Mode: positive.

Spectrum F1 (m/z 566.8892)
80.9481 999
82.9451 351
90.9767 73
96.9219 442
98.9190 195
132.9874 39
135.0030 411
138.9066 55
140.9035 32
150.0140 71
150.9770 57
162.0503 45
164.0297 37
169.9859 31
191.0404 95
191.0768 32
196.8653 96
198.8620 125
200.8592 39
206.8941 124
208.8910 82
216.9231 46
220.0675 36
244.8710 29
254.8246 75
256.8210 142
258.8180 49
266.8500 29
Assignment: Reads as inorganic or metal-containing ion. Eluted at 15 s.

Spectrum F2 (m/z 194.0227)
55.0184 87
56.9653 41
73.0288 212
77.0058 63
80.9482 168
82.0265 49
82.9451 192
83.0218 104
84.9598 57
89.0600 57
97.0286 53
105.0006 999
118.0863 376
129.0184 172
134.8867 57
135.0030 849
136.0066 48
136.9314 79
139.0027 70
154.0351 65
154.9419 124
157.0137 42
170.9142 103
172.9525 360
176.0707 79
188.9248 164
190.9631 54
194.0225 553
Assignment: Fragments with one fitting formula: 129.0184 C5H5O4+, 97.0286 C5H5O2+, 89.0600 C4H9O2+, 73.0288 C3H5O2+. Eluted at 18 s.

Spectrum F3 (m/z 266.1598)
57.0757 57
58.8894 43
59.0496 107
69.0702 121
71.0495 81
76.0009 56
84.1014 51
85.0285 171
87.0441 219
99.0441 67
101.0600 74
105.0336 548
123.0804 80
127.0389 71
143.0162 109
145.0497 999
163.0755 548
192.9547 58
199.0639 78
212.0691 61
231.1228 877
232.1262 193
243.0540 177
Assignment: Best ion formula, uncertain: C11H24NO6+. This ion alone may not settle the call. Eluted at 140 s.
Peaks:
  59.0496 C3H7O+
  69.0702 C5H9+ (loss of C6H15NO6)
  71.0495 C4H7O+ (loss of C7H17NO5)
  85.0285 C4H5O2+ (loss of C7H19NO4)
  87.0441 C4H7O2+ (loss of C7H17NO4)
  99.0441 C5H7O2+ (loss of C6H17NO4)
  101.0600 C5H9O2+ (loss of C6H15NO4)
  105.0336 C7H5O+ (loss of C4H19NO5)
  123.0804 C8H11O+ (loss of C3H13NO5)
  127.0389 C6H7O3+ (loss of C5H17NO3)
  145.0497 C6H9O4+ (loss of C5H15NO2)
  163.0755 C10H11O2+ (loss of CH13NO4)
  231.1228 C11H19O5+ (loss of H2O + NH3)

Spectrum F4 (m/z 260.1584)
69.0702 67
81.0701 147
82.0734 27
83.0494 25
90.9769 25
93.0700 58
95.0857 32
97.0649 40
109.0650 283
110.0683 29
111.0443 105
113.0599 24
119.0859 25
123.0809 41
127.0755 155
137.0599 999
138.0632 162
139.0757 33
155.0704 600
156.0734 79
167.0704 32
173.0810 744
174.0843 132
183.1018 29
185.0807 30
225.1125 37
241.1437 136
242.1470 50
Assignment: No annotation. Eluted at 163 s.

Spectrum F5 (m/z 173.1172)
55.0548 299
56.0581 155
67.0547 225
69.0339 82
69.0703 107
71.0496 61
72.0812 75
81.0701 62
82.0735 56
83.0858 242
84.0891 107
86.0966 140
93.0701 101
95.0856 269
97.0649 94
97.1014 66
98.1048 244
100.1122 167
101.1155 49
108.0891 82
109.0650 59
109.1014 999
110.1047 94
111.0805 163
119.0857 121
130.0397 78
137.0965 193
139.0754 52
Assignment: Losses from the precursor: 2 H2O to 137.0965, 3 H2O to 119.0857, CH2O2 + H2O to 109.1014. Fragments with one fitting formula: 111.0805 C7H11O+, 109.1014 C8H13+, 100.1122 C6H14N+, 97.1014 C7H13+, 97.0649 C6H9O+, 95.0856 C7H11+, 83.0858 C6H11+, 81.0701 C6H9+, 71.0496 C4H7O+, 69.0703 C5H9+, 69.0339 C4H5O+, 67.0547 C5H7+, 55.0548 C4H7+. Eluted at 174 s.

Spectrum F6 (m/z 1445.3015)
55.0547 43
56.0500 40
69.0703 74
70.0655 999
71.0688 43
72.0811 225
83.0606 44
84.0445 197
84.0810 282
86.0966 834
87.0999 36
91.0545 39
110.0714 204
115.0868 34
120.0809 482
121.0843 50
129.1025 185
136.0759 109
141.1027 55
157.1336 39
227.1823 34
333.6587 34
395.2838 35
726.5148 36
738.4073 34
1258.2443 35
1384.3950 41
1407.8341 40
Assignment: Fragments with one fitting formula: 141.1027 C7H13N2O+, 136.0759 C8H10NO+, 129.1025 C6H13N2O+, 120.0809 C8H10N+, 110.0714 C5H8N3+, 86.0966 C5H12N+, 84.0810 C5H10N+, 84.0445 C4H6NO+, 72.0811 C4H10N+, 70.0655 C4H8N+, 69.0703 C5H9+. Often a marker: 120.0809 (phenylalanine immonium), 110.0714 (histidine immonium), 86.0966 (leucine or isoleucine immonium); isomers are possible. Eluted at 216 s.

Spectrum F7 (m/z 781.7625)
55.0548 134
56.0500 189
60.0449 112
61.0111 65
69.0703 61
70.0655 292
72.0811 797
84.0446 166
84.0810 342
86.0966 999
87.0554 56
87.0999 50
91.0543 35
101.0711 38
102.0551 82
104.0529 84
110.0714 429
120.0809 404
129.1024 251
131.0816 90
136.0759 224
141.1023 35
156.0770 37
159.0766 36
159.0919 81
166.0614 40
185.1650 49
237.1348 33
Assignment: Fragments with one fitting formula: 159.0919 C10H11N2+, 136.0759 C8H10NO+, 131.0816 C5H11N2O2+, 129.1024 C6H13N2O+, 120.0809 C8H10N+, 110.0714 C5H8N3+, 102.0551 C4H8NO2+, 87.0554 C3H7N2O+, 86.0966 C5H12N+, 84.0810 C5H10N+, 84.0446 C4H6NO+, 72.0811 C4H10N+, 70.0655 C4H8N+, 69.0703 C5H9+, 60.0449 C2H6NO+, 56.0500 C3H6N+, 55.0548 C4H7+. Often a marker: 136.0759 (tyrosine immonium), 120.0809 (phenylalanine immonium), 110.0714 (histidine immonium); isomers are possible. Eluted at 221 s.

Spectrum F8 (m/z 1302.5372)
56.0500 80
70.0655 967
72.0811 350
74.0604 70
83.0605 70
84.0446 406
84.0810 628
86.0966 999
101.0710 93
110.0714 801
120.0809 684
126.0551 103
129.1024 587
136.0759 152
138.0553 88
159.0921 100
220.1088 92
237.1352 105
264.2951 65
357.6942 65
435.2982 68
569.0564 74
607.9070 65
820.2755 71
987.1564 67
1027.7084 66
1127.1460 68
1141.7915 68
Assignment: Fragments with one fitting formula: 159.0921 C10H11N2+, 138.0553 C7H8NO2+, 136.0759 C8H10NO+, 129.1024 C6H13N2O+, 126.0551 C6H8NO2+, 120.0809 C8H10N+, 110.0714 C5H8N3+, 101.0710 C4H9N2O+, 86.0966 C5H12N+, 84.0810 C5H10N+, 84.0446 C4H6NO+, 83.0605 C4H7N2+, 74.0604 C3H8NO+, 72.0811 C4H10N+, 70.0655 C4H8N+, 56.0500 C3H6N+. Often a marker: 136.0759 (tyrosine immonium), 120.0809 (phenylalanine immonium), 110.0714 (histidine immonium); isomers are possible. Eluted at 222 s.

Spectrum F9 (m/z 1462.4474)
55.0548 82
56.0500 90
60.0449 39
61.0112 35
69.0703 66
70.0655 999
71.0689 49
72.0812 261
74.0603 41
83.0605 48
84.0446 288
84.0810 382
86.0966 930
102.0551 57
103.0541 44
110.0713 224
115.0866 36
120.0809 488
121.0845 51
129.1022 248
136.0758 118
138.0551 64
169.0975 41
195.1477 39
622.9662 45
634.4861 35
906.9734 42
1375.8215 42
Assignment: Fragments with one fitting formula: 138.0551 C7H8NO2+, 136.0758 C8H10NO+, 129.1022 C6H13N2O+, 120.0809 C8H10N+, 110.0713 C5H8N3+, 102.0551 C4H8NO2+, 86.0966 C5H12N+, 84.0810 C5H10N+, 84.0446 C4H6NO+, 72.0812 C4H10N+, 70.0655 C4H8N+, 69.0703 C5H9+, 56.0500 C3H6N+, 55.0548 C4H7+. Often a marker: 120.0809 (phenylalanine immonium), 110.0713 (histidine immonium), 86.0966 (leucine or isoleucine immonium); isomers are possible. Eluted at 222 s.

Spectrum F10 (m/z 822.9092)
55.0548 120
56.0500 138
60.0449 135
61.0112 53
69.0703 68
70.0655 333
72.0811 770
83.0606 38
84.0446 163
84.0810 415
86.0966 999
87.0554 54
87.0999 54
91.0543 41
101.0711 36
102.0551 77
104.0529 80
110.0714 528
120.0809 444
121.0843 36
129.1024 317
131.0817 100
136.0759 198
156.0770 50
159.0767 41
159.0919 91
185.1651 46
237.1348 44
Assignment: Fragments with one fitting formula: 159.0919 C10H11N2+, 136.0759 C8H10NO+, 131.0817 C5H11N2O2+, 129.1024 C6H13N2O+, 120.0809 C8H10N+, 110.0714 C5H8N3+, 102.0551 C4H8NO2+, 87.0554 C3H7N2O+, 86.0966 C5H12N+, 84.0810 C5H10N+, 84.0446 C4H6NO+, 72.0811 C4H10N+, 70.0655 C4H8N+, 69.0703 C5H9+, 60.0449 C2H6NO+, 56.0500 C3H6N+. Often a marker: 136.0759 (tyrosine immonium), 120.0809 (phenylalanine immonium), 110.0714 (histidine immonium); isomers are possible. Eluted at 223 s.

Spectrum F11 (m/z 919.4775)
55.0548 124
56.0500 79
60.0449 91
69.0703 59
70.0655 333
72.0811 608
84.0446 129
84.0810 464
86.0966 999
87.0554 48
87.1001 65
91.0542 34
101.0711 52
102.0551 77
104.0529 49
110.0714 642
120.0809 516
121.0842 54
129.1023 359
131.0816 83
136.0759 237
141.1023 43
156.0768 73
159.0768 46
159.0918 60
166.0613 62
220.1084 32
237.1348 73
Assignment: Fragments with one fitting formula: 159.0918 C10H11N2+, 156.0768 C6H10N3O2+, 136.0759 C8H10NO+, 131.0816 C5H11N2O2+, 129.1023 C6H13N2O+, 120.0809 C8H10N+, 110.0714 C5H8N3+, 102.0551 C4H8NO2+, 101.0711 C4H9N2O+, 86.0966 C5H12N+, 84.0810 C5H10N+, 84.0446 C4H6NO+, 72.0811 C4H10N+, 70.0655 C4H8N+, 69.0703 C5H9+, 60.0449 C2H6NO+, 56.0500 C3H6N+. Often a marker: 136.0759 (tyrosine immonium), 120.0809 (phenylalanine immonium), 110.0714 (histidine immonium); isomers are possible. Eluted at 229 s.

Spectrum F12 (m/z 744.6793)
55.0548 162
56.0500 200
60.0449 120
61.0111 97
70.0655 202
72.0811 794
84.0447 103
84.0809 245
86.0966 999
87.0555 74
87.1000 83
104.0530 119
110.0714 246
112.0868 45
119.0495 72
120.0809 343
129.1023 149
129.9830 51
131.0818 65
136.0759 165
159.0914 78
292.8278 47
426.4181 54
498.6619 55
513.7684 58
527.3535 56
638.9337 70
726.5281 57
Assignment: Fragments with one fitting formula: 159.0914 C10H11N2+, 136.0759 C8H10NO+, 131.0818 C5H11N2O2+, 129.1023 C6H13N2O+, 120.0809 C8H10N+, 110.0714 C5H8N3+, 87.0555 C3H7N2O+, 86.0966 C5H12N+, 84.0809 C5H10N+, 84.0447 C4H6NO+, 72.0811 C4H10N+, 70.0655 C4H8N+, 60.0449 C2H6NO+, 56.0500 C3H6N+, 55.0548 C4H7+. Often a marker: 136.0759 (tyrosine immonium), 120.0809 (phenylalanine immonium), 110.0714 (histidine immonium); isomers are possible. Tentative formulas, best first: C48H91NO2P+ (66% of fragment height). Eluted at 231 s.

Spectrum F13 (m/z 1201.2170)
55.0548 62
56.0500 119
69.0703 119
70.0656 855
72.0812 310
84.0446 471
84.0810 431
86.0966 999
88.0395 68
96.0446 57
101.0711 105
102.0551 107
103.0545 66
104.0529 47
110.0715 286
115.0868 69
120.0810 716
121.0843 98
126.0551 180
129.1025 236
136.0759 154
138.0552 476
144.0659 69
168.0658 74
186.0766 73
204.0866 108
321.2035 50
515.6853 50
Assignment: Fragments with one fitting formula: 168.0658 C8H10NO3+, 144.0659 C6H10NO3+, 138.0552 C7H8NO2+, 136.0759 C8H10NO+, 129.1025 C6H13N2O+, 126.0551 C6H8NO2+, 120.0810 C8H10N+, 115.0868 C5H11N2O+, 110.0715 C5H8N3+, 103.0545 C8H7+, 102.0551 C4H8NO2+, 101.0711 C4H9N2O+, 96.0446 C5H6NO+, 88.0395 C3H6NO2+, 86.0966 C5H12N+, 84.0810 C5H10N+, 84.0446 C4H6NO+, 72.0812 C4H10N+, 70.0656 C4H8N+, 69.0703 C5H9+, 56.0500 C3H6N+. Often a marker: 136.0759 (tyrosine immonium), 120.0810 (phenylalanine immonium), 110.0715 (histidine immonium); isomers are possible. Eluted at 236 s.

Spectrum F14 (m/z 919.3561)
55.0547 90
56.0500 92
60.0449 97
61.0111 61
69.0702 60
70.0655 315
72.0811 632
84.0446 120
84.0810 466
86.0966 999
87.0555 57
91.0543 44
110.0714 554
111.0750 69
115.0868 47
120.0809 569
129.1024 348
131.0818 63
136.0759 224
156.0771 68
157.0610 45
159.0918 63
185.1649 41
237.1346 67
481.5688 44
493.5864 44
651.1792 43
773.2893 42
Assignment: Fragments with one fitting formula: 159.0918 C10H11N2+, 156.0771 C6H10N3O2+, 136.0759 C8H10NO+, 131.0818 C5H11N2O2+, 129.1024 C6H13N2O+, 120.0809 C8H10N+, 110.0714 C5H8N3+, 87.0555 C3H7N2O+, 86.0966 C5H12N+, 84.0810 C5H10N+, 84.0446 C4H6NO+, 72.0811 C4H10N+, 70.0655 C4H8N+, 69.0702 C5H9+, 60.0449 C2H6NO+, 56.0500 C3H6N+, 55.0547 C4H7+. Often a marker: 136.0759 (tyrosine immonium), 120.0809 (phenylalanine immonium), 110.0714 (histidine immonium); isomers are possible. Eluted at 238 s.

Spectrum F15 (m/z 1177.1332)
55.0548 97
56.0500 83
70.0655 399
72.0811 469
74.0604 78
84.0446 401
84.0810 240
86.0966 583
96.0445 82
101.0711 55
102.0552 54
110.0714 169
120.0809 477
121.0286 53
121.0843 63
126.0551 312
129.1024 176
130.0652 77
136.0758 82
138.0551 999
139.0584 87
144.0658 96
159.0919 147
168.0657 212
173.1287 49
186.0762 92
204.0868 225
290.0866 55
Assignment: Fragments with one fitting formula: 168.0657 C8H10NO3+, 159.0919 C10H11N2+, 144.0658 C6H10NO3+, 138.0551 C7H8NO2+, 136.0758 C8H10NO+, 130.0652 C9H8N+, 129.1024 C6H13N2O+, 126.0551 C6H8NO2+, 120.0809 C8H10N+, 110.0714 C5H8N3+, 102.0552 C4H8NO2+, 101.0711 C4H9N2O+, 96.0445 C5H6NO+, 86.0966 C5H12N+, 84.0810 C5H10N+, 84.0446 C4H6NO+, 74.0604 C3H8NO+, 72.0811 C4H10N+, 70.0655 C4H8N+, 56.0500 C3H6N+, 55.0548 C4H7+. Often a marker: 120.0809 (phenylalanine immonium), 110.0714 (histidine immonium), 86.0966 (leucine or isoleucine immonium); isomers are possible. Eluted at 243 s.

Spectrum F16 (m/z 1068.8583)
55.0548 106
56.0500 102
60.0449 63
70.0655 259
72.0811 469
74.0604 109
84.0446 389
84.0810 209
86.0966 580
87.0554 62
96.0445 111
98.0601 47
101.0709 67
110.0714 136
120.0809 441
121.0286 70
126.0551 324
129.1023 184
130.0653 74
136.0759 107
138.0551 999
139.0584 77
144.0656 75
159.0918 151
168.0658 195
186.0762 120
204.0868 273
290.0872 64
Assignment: Fragments with one fitting formula: 168.0658 C8H10NO3+, 159.0918 C10H11N2+, 144.0656 C6H10NO3+, 138.0551 C7H8NO2+, 136.0759 C8H10NO+, 130.0653 C9H8N+, 129.1023 C6H13N2O+, 126.0551 C6H8NO2+, 120.0809 C8H10N+, 110.0714 C5H8N3+, 101.0709 C4H9N2O+, 96.0445 C5H6NO+, 87.0554 C3H7N2O+, 86.0966 C5H12N+, 84.0810 C5H10N+, 84.0446 C4H6NO+, 74.0604 C3H8NO+, 72.0811 C4H10N+, 70.0655 C4H8N+, 60.0449 C2H6NO+, 56.0500 C3H6N+, 55.0548 C4H7+. Often a marker: 159.0918 (tryptophan immonium), 120.0809 (phenylalanine immonium), 86.0966 (leucine or isoleucine immonium); isomers are possible. Eluted at 244 s.

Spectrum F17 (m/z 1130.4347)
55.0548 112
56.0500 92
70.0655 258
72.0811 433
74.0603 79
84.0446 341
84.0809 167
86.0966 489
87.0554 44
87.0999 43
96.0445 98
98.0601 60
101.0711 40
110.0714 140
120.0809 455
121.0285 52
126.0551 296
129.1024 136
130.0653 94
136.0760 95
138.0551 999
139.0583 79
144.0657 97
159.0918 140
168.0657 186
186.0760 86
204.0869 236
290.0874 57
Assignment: Fragments with one fitting formula: 168.0657 C8H10NO3+, 159.0918 C10H11N2+, 144.0657 C6H10NO3+, 138.0551 C7H8NO2+, 136.0760 C8H10NO+, 130.0653 C9H8N+, 129.1024 C6H13N2O+, 126.0551 C6H8NO2+, 120.0809 C8H10N+, 110.0714 C5H8N3+, 98.0601 C5H8NO+, 96.0445 C5H6NO+, 86.0966 C5H12N+, 84.0809 C5H10N+, 84.0446 C4H6NO+, 74.0603 C3H8NO+, 72.0811 C4H10N+, 70.0655 C4H8N+, 56.0500 C3H6N+, 55.0548 C4H7+. Often a marker: 120.0809 (phenylalanine immonium), 86.0966 (leucine or isoleucine immonium), 84.0809 (lysine or pipecolate immonium); isomers are possible. Eluted at 246 s.

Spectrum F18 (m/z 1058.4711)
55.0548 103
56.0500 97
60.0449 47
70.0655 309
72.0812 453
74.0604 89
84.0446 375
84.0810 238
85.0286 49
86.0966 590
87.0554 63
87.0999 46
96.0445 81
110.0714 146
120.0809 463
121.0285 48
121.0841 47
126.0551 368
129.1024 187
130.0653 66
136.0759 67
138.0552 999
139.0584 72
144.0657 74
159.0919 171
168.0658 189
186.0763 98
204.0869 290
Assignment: Fragments with one fitting formula: 168.0658 C8H10NO3+, 159.0919 C10H11N2+, 144.0657 C6H10NO3+, 138.0552 C7H8NO2+, 136.0759 C8H10NO+, 130.0653 C9H8N+, 129.1024 C6H13N2O+, 126.0551 C6H8NO2+, 120.0809 C8H10N+, 110.0714 C5H8N3+, 96.0445 C5H6NO+, 87.0554 C3H7N2O+, 86.0966 C5H12N+, 84.0810 C5H10N+, 84.0446 C4H6NO+, 74.0604 C3H8NO+, 72.0812 C4H10N+, 70.0655 C4H8N+, 56.0500 C3H6N+. Often a marker: 159.0919 (tryptophan immonium), 120.0809 (phenylalanine immonium), 86.0966 (leucine or isoleucine immonium); isomers are possible. Eluted at 247 s.

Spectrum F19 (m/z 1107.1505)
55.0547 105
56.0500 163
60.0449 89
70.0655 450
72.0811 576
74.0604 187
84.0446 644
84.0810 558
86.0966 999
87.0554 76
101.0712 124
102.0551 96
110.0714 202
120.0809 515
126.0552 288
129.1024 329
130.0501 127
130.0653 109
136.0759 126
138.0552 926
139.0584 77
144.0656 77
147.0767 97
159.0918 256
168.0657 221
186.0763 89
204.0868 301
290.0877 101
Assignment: Fragments with one fitting formula: 168.0657 C8H10NO3+, 159.0918 C10H11N2+, 147.0767 C5H11N2O3+, 144.0656 C6H10NO3+, 138.0552 C7H8NO2+, 136.0759 C8H10NO+, 130.0653 C9H8N+, 130.0501 C5H8NO3+, 129.1024 C6H13N2O+, 126.0552 C6H8NO2+, 120.0809 C8H10N+, 110.0714 C5H8N3+, 102.0551 C4H8NO2+, 101.0712 C4H9N2O+, 87.0554 C3H7N2O+, 86.0966 C5H12N+, 84.0810 C5H10N+, 84.0446 C4H6NO+, 74.0604 C3H8NO+, 72.0811 C4H10N+, 70.0655 C4H8N+, 60.0449 C2H6NO+, 56.0500 C3H6N+, 55.0547 C4H7+. Often a marker: 159.0918 (tryptophan immonium), 120.0809 (phenylalanine immonium), 110.0714 (histidine immonium); isomers are possible. Eluted at 247 s.

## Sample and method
Species: Mus musculus
Instrument: Q Exactive
Study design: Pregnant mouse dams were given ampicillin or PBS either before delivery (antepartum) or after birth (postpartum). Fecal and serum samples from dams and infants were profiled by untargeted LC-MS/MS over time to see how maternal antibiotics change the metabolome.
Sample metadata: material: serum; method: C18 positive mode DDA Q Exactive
Dataset: Maternal Infant Mouse Antibiotics
Accession: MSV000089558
